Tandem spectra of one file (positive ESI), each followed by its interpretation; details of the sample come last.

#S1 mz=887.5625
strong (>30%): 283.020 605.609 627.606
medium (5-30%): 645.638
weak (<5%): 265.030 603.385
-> A weak lead: PI 36:1, C45H85O13P, [M+Na]+. Observed at 19.0 min.
Fragment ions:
627.606 = C41H80NaO2+
283.020 = C6H13NaO9P+

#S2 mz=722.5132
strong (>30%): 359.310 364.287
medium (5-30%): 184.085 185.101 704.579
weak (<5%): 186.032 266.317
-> Best ion formula, uncertain: C41H73NO7P+. This scan alone may not settle the call. Observed at 19.0 min.

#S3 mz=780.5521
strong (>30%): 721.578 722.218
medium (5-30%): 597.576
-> Best ion formula, uncertain: C42H80NNaO8P+. This scan alone may not settle the call. Observed at 19.2 min.

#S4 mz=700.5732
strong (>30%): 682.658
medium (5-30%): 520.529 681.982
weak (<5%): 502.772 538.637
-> Best ion formula, uncertain: C40H78NO8+. This scan alone may not settle the call. Much of the strong signal is not assigned to this ion. Observed at 19.2 min.

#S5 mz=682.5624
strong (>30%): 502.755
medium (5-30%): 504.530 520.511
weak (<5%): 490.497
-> Reads as inorganic or metal-containing ion. This scan alone may not settle the call. Observed at 19.2 min.

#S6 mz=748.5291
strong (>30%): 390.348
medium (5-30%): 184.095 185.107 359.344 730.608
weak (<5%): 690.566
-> Best ion formula, uncertain: C43H75NO7P+. This scan alone may not settle the call. Observed at 19.2 min.

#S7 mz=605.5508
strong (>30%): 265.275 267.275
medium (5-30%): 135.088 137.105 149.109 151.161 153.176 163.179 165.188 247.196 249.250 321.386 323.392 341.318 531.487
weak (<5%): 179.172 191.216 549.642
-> Best ion formula, uncertain: C39H73O4+. This scan alone may not settle the call. Much of the strong signal is not assigned to this ion. Observed at 19.2 min.

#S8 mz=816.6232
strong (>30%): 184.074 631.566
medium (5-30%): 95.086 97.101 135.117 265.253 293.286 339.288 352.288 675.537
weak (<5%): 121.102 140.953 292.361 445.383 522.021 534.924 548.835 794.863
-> Small ions: 135.117 C10H15+, 97.101 C7H13+, 95.086 C7H11+. No formula scored well. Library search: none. Observed at 19.3 min.

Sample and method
Organism or sample type: Homo sapiens
Acquired on: LTQ Orbitrap Velos
Study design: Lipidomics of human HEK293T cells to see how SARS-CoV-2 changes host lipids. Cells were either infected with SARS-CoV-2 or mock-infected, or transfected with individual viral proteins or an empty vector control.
Time: 48 h
Treatment: empty vector control (PLVX)
Material: cells
Strain: HEK293T
Study: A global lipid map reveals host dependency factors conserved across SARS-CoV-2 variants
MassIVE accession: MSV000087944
